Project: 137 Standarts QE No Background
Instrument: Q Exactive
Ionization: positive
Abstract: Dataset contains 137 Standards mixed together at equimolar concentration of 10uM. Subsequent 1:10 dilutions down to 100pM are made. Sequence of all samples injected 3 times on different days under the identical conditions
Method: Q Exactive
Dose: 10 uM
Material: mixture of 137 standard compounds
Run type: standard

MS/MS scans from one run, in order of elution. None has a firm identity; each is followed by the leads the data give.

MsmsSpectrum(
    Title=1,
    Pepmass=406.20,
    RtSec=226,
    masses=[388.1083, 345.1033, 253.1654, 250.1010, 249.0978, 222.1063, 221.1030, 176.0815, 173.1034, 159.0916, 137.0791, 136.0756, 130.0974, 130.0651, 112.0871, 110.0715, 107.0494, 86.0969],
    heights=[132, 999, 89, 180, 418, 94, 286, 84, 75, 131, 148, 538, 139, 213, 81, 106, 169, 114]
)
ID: By mass alone: 159.0916 C10H11N2+, 130.0974 C5H12N3O+, 130.0651 C9H8N+, 107.0494 C7H7O+, 86.0969 C5H12N+.

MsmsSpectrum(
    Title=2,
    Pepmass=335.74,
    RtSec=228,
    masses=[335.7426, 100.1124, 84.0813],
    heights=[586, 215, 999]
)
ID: By mass alone: 100.1124 C6H14N+, 84.0813 C5H10N+.

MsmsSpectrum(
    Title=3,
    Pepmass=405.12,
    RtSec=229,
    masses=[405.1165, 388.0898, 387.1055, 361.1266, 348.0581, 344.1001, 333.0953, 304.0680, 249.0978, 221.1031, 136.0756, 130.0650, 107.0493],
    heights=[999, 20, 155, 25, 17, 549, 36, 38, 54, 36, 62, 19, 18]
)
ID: Not annotated.

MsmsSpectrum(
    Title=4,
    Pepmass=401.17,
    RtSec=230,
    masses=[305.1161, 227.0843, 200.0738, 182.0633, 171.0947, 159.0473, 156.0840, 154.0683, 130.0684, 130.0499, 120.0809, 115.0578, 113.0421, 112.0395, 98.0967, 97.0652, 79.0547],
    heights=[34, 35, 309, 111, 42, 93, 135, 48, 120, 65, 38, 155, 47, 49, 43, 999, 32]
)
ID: By mass alone: 130.0499 C5H8NO3+, 97.0652 C6H9O+.

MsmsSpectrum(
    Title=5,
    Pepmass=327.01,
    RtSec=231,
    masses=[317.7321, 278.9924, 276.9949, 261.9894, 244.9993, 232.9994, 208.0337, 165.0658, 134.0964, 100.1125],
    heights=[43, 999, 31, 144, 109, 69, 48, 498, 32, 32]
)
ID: Likely metal adduct ion.

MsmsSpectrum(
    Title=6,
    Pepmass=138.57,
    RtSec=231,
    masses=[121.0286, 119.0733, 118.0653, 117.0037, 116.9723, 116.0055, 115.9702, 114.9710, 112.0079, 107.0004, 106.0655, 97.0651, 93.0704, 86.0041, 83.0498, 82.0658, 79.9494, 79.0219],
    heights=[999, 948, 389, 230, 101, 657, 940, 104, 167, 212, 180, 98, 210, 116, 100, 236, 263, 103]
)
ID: No confident match or formula.

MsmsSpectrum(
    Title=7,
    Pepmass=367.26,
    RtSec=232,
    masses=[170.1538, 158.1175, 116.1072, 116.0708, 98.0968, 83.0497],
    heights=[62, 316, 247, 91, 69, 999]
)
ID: By mass alone: 116.1072 C6H14NO+, 116.0708 C5H10NO2+, 98.0968 C6H12N+, 83.0497 C5H7O+.

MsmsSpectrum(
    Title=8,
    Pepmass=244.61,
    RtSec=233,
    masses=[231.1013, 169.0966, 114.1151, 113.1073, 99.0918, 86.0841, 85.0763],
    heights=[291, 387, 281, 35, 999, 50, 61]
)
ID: Not annotated.
